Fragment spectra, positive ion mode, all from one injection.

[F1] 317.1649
{(317.1650 999) "C21H21N2O+ precursor" | (256.2635 371) | (210.0914 370) "C14H12NO+ (C7H9N lost)" | (211.0995 232) "C14H13NO+•" | (302.1416 151) "C20H18N2O+•" | (200.1069 103) "C13H14NO+ (C8H7N lost)" | (118.0653 95) "C8H8N+ (C13H13NO lost)" | (196.0760 94) "C13H10NO+ (C8H11N lost)" | (105.0702 93) "C8H9+" | (230.2469 57) | (299.1546 42) "C21H19N2+ (H2O lost)" | (88.0761 41) "C4H10NO+" | (88.0398 36) | (197.0834 31) | (182.0965 24) "C13H12N+ (C8H9NO lost)" | (102.0917 24) "C5H12NO+" | (225.1018 21) | (300.1354 19) | (106.0656 19) "C7H8N+" | (186.0914 15) "C12H12NO+ (C9H9N lost)" | (315.1476 13)}
Likely formula C21H20N2O ([M+H]+, ion C21H21N2O+). Observed at 8.7 min.

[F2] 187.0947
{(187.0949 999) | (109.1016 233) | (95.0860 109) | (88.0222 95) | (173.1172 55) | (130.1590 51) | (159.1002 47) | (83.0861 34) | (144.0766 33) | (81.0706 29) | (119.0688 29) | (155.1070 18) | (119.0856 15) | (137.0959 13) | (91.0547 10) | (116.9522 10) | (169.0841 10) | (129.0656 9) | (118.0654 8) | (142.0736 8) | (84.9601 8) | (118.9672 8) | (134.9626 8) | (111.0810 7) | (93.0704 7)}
Mass differences fit CO to 159.1002. By mass alone: 144.0766 C5H10N3O2+. Formula: undetermined. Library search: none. Observed at 7.9 min.

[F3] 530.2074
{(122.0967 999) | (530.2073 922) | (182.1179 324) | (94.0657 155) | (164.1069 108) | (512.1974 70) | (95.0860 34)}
By mass alone: 122.0967 C8H12N+, 94.0657 C6H8N+. Formula: undetermined. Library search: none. Observed at 8.4 min.

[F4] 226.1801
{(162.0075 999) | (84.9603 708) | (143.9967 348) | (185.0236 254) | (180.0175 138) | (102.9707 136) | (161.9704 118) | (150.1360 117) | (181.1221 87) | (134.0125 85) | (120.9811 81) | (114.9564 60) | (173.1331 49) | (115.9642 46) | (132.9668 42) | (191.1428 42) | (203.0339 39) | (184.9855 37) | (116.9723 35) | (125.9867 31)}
Ion formula C13H24NO2+; adduct and structure open. A better scan would help confirm this. Much of the strong signal is not assigned to this ion. Observed at 7.8 min.

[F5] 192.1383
{(192.1383 999) "C12H18NO+ precursor" | (119.0494 712) "C8H7O+ (piece *C(=O)c1cccc(C)c1)" | (128.0195 127) | (136.0759 81) "C8H10NO+ (C4H8 lost)" | (136.1120 47) "C9H14N+ (C3H4O lost)" | (150.1273 41) "C10H16N+ (C2H2O lost)" | (151.0357 40) | (100.0759 37) "C5H10NO+ (piece *C(=O)N(CC)CC)" | (94.0655 34) "C6H8N+ (C6H10O lost)" | (133.0648 29) "C9H9O+ (C3H9N lost)" | (146.0296 24)}
Likely DEET, CCN(CC)C(=O)c1cccc(C)c1 (C12H17NO, [M+H]+). Likely class: Benzene and substituted derivatives. Observed at 8.5 min.
Possible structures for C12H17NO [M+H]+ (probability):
DEET, CCN(CC)C(=O)c1cccc(C)c1 (74%)
N,N-diethyl-4-methylbenzamide, CCN(CC)C(=O)c1ccc(C)cc1 (8%)
not listed (18%)

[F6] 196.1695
{(196.1696 999) "C12H22NO+ precursor" | (84.0450 317) "C4H6NO+ (C8H16 lost)" | (113.9638 117) | (114.0915 93) "C6H12NO+ (C6H10 lost)" | (131.9743 64) | (150.0073 61) | (131.9965 35) | (154.9907 33) | (172.9779 31) | (113.1329 30) "C8H17+ (C4H5NO lost)" | (109.1014 23) "C8H13+ (C4H9NO lost)" | (90.9484 22) | (167.9725 22) | (149.9609 19) | (83.0859 17) "C6H11+ (C6H11NO lost)" | (124.8842 14) | (111.9070 14)}
Likely formula C12H21NO ([M+H]+, ion C12H22NO+). Observed at 8.1 min.

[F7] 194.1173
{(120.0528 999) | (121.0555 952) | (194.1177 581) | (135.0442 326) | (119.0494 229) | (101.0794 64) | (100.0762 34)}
Best ion formula, uncertain: C11H16NO2+. Observed at 7.7 min.

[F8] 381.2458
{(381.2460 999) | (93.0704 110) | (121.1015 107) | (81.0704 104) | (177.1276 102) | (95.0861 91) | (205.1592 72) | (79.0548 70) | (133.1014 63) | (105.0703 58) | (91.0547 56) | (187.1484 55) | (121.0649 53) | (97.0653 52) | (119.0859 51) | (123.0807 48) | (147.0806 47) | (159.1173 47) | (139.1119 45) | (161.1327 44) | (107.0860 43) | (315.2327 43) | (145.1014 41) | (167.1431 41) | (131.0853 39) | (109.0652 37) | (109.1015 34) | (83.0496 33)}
Tentative formulas, best first: C22H37O3S+ (score 0.66, explains 100%). If C22H37O3S+: fragments: 315.2327 C21H31O2+, 205.1592 C14H21O+, 187.1484 C14H19+, 177.1276 C12H17O+, 167.1431 C11H19O+, 161.1327 C12H17+, 159.1173 C12H15+, 147.0806 C10H11O+, 145.1014 C11H13+, 139.1119 C9H15O+, 133.1014 C10H13+, 131.0853 C10H11+, 123.0807 C8H11O+, 121.1015 C9H13+, 121.0649 C8H9O+, 119.0859 C9H11+, 109.1015 C8H13+, 109.0652 C7H9O+, 107.0860 C8H11+, 105.0703 C8H9+, 97.0653 C6H9O+, 95.0861 C7H11+, 93.0704 C7H9+, 91.0547 C7H7+, 83.0496 C5H7O+, 81.0704 C6H9+, 79.0548 C6H7+. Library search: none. Observed at 8.3 min.

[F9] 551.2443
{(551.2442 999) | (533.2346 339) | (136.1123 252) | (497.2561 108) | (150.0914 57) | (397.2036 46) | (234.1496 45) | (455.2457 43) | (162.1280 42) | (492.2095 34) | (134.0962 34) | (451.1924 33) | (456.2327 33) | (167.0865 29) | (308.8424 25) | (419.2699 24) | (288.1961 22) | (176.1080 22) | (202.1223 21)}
Mass differences fit H2O to 533.2346. By mass alone: 162.1280 C11H16N+, 150.0914 C9H12NO+, 136.1123 C9H14N+, 134.0962 C9H12N+. Tentative formulas, best first: C29H41Cl2N2O4+ (score 0.11, explains 89%). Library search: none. Observed at 7.6 min.

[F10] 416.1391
{(109.0652 999) "C7H9O+" | (126.0916 886) "C7H12NO+" | (81.0705 432) "C6H9+" | (416.1390 213) "C20H28Cl2NO4+ precursor" | (195.0572 197) "C11H12ClO+" | (305.1305 173) "C18H22ClO2+ (C2H6ClNO2 lost)" | (166.0865 151) "C9H12NO2+" | (161.0960 143) "C11H13O+" | (223.0524 136) "C12H12ClO2+ (C8H16ClNO2 lost)" | (159.0805 120) "C11H11O+" | (133.1014 104) "C10H13+" | (269.1543 98) "C18H21O2+ (C2H7Cl2NO2 lost)" | (197.0731 80) "C11H14ClO+" | (79.0549 75) "C6H7+" | (341.1059 74) | (83.0862 69) "C6H11+" | (287.1203 68) "C18H20ClO+ (C2H8ClNO3 lost)" | (184.0968 66) "C9H14NO3+" | (143.0860 66) "C11H11+" | (223.1485 65) "C17H19+ (C3H9Cl2NO4 lost)" | (380.1617 65) | (259.0283 61) | (105.0701 59) "C8H9+" | (251.1439 57) "C18H19O+ (C2H9Cl2NO3 lost)" | (155.0258 55) "C8H8ClO+" | (169.0780 54) "C10H14Cl+" | (136.0758 48) "C8H10NO+" | (187.0757 47) "C12H11O2+"}
Best ion formula, uncertain: C20H28Cl2NO4+. Observed at 9.1 min.

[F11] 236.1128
{(159.0653 999) "C7H11O4+ (C2H7NO2 lost)" | (148.1122 215) | (105.0012 36) | (117.0547 31)}
Tentatively triacetin, CC(=O)OCC(COC(C)=O)OC(C)=O or a related isomer (C9H14O6, [M+NH4]+). Observed at 8.7 min.
Possible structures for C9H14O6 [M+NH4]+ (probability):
triacetin, CC(=O)OCC(COC(C)=O)OC(C)=O (48%)
not listed (52%)

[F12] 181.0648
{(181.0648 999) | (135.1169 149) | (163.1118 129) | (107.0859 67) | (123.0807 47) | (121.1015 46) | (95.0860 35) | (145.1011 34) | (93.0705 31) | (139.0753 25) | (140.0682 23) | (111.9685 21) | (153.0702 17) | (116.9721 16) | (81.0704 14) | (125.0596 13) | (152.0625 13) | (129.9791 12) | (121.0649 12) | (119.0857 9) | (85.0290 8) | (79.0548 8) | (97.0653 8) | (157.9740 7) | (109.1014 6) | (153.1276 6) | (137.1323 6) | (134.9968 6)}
Best ion formula, uncertain: C13H9O+. The call may need more than this one scan. Observed at 7.9 min.

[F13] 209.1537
{(209.1537 999) "C13H21O2+ precursor" | (84.9603 717) | (99.0445 504) "C5H7O2+ (C8H14 lost)" | (153.0911 416) "C9H13O2+ (C4H8 lost)" | (133.1014 268) "C10H13+ (C3H8O2 lost)" | (143.9969 231) | (102.9707 180) | (93.0704 170) "C7H9+ (C6H12O2 lost)" | (111.0808 125) "C7H11O+ (C6H10O lost)" | (120.9809 114) | (145.0008 113) | (125.9865 103) | (85.9637 101) | (168.0782 100) | (173.1325 90) "C13H17+ (2 H2O lost)" | (191.1431 83) "C13H19O+ (H2O lost)" | (135.0807 82) "C9H11O+ (C4H10O lost)" | (107.0860 77) "C8H11+ (C5H10O2 lost)" | (81.0706 70) "C6H9+ (C7H12O2 lost)" | (83.0496 70) "C5H7O+ (C8H14O lost)" | (109.0652 66) "C7H9O+ (C6H12O lost)" | (105.0704 65) "C8H9+ (C5H12O2 lost)" | (151.1125 62) "C10H15O+ (C3H6O lost)" | (131.0858 60) "C10H11+ (C3H10O2 lost)" | (167.0127 55) | (175.1228 51) | (149.1325 50) "C11H17+ (C2H4O2 lost)" | (163.1482 41) "C12H19+ (CH2O2 lost)"}
Likely formula C13H20O2 ([M+H]+, ion C13H21O2+). Observed at 9.1 min.
Possible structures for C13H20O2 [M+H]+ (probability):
CC(=O)C=CC12OC1(C)CCCC2(C)C (5%)
CC(=O)C=CC1C(C)=CC(O)CC1(C)C (5%)
not listed (90%)

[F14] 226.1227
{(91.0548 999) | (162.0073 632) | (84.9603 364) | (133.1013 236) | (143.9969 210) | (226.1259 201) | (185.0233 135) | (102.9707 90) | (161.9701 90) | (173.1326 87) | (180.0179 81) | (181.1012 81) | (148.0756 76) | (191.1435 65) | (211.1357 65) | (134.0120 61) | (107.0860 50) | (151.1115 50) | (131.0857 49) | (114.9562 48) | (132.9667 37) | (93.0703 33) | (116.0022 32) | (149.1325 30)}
Best ion formula, uncertain: C15H16NO+. A better scan would help confirm this. Observed at 9.0 min.

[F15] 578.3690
{(578.3690 999) "C32H52NO8+ precursor" | (560.3582 306) "C32H50NO7+ (H2O lost)" | (500.3373 144) "C30H46NO5+ (C2H6O3 lost)" | (516.3289 60) | (482.3267 45) "C30H44NO4+ (C2H8O4 lost)" | (542.3461 44) | (518.3481 34) "C30H48NO6+ (C2H4O2 lost)" | (140.1070 18) "C8H14NO+" | (94.0656 14) "C6H8N+" | (126.1254 12) | (465.1646 12) | (148.1121 12) | (232.8486 11) | (164.1450 10) | (391.6645 10)}
Best ion formula, uncertain: C32H52NO8+. Observed at 7.6 min.

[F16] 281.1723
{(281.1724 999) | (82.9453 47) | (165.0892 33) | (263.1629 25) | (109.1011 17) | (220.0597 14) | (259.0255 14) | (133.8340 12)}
Best ion formula, uncertain: C14H26NaO4+. Observed at 8.4 min.

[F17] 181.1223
{(181.1223 999) "C11H17O2+ precursor" | (135.1169 199) "C10H15+ (CH2O2 lost)" | (163.1118 175) "C11H15O+ (H2O lost)" | (123.0808 127) "C8H11O+ (C3H6O lost)" | (121.1016 106) "C9H13+ (C2H4O2 lost)" | (107.0860 106) "C8H11+ (C3H6O2 lost)" | (95.0863 75) "C7H11+ (C4H6O2 lost)" | (111.9688 63) | (93.0703 60) "C7H9+ (C4H8O2 lost)" | (140.0684 60) | (145.1013 45) "C11H13+ (2 H2O lost)" | (139.0753 43) "C8H11O2+ (C3H6 lost)" | (85.0289 40) "C4H5O2+ (C7H12 lost)" | (123.1168 34) "C9H15+ (C2H2O2 lost)" | (153.0698 34) | (81.0706 30) "C6H9+ (C5H8O2 lost)" | (125.0597 25) "C7H9O2+ (C4H8 lost)" | (116.9718 25) | (129.9789 24) | (109.1017 24) "C8H13+ (C3H4O2 lost)" | (84.9605 22) | (152.0621 20) | (139.1111 19) | (119.0847 18) | (121.0649 16) "C8H9O+ (C3H8O lost)" | (79.0547 15) "C6H7+ (C5H10O2 lost)" | (157.9745 15) | (163.1484 15)}
Likely Dihydroactinidiolide, CC1(C)CCCC2(C)OC(=O)C=C12 (C11H16O2, [M+H]+). Likely class: Benzofurans. Observed at 7.9 min.
Possible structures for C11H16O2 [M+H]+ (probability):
Dihydroactinidiolide, CC1(C)CCCC2(C)OC(=O)C=C12 (80%)
not listed (20%)

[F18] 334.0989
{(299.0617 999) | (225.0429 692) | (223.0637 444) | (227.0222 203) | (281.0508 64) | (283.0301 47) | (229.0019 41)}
Reads as siloxane background ion. Observed at 8.2 min.

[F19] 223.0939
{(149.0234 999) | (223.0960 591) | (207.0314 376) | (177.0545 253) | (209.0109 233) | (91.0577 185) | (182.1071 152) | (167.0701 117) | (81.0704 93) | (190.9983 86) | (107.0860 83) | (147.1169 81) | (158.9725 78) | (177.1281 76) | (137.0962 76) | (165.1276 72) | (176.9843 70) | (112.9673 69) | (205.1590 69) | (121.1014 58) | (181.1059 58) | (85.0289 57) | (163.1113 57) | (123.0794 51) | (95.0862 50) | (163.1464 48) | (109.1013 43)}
Ion formula C10H16NaO4+; adduct and structure open. Another ion of the same compound would help confirm this. Observed at 8.1 min.

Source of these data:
Source given for the study: environmental samples
MS platform: Q Exactive
Setting: surface seawater, pier
Material: seawater dissolved organic matter
Method: acidic mobile phase
Dataset: 2D-DOM I
